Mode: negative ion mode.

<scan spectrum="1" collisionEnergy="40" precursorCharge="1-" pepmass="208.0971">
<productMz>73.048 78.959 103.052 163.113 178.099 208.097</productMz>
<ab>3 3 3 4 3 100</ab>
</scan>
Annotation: Best ion formula, uncertain: C11H14NO3-. A better scan would help confirm this. Retention 11.0 min.

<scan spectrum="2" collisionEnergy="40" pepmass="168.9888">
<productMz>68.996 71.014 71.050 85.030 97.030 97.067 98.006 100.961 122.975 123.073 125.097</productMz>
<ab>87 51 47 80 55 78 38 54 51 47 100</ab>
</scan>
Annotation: Best ion formula, uncertain: C3F7-. The spectrum may be mixed. Retention 11.0 min.

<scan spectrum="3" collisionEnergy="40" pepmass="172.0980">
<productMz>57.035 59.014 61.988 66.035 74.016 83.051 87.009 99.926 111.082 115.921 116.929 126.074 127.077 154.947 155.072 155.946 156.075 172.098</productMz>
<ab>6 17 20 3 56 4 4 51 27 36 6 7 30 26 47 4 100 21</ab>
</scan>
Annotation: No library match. No confident formula. Losses from the precursor: NH3 to 155.072. The spectrum may be mixed. Retention 11.0 min.

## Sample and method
Sample origin: Caenorhabditis elegans
Treatment: heat shock
Fraction: 4-4.5 min
Method: negative mode
Sample: fractionation: fraction 4-4.5 min
Data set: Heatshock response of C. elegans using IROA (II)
